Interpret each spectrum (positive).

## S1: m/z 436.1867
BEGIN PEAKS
* 360.1692 (7) <C22H22N3O2+ (C2H4O3 lost)>
* 404.1603 (100) <C23H22N3O4+ (CH4O lost)>
* 405.1631 (6)
* 418.1761 (13) <C24H24N3O4+ (H2O lost)>
* 436.1871 (15) <C24H26N3O5+ (precursor)>
END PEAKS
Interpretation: Tentative composition C24H26N3O5+. Confidence 0.84. Retention 3.9 min.

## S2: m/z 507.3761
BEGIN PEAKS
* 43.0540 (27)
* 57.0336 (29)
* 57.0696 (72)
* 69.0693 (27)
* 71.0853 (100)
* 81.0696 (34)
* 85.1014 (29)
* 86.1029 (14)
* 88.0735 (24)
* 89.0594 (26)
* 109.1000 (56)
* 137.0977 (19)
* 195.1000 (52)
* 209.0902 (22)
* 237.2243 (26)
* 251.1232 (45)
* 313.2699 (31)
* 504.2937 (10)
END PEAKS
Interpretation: Small ions: 89.0594 C4H9O2+, 85.1014 C6H13+, 81.0696 C6H9+, 71.0853 C5H11+, 69.0693 C5H9+, 57.0696 C4H9+, 57.0336 C3H5O+, 43.0540 C3H7+. Often a marker: 89.0594 (polyethylene glycol unit); isomers are possible. No formula scored well. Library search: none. Retention 5.9 min.

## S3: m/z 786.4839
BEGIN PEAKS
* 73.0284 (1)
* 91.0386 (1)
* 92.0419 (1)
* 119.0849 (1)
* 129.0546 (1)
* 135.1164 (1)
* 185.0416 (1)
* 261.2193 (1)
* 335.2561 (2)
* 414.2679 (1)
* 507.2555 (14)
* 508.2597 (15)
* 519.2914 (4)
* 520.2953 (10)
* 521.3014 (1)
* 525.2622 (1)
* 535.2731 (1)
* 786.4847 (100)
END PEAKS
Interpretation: Small ions: 135.1164 C10H15+, 119.0849 C9H11+, 91.0386 C3H7O3+, 73.0284 C3H5O2+. No formula scored well. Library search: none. Retention 4.7 min.

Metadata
Sample origin: Thapsia garganica
Preparation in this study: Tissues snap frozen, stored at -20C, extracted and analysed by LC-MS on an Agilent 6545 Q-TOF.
Study: Thapsia Chemical Defense
Tags: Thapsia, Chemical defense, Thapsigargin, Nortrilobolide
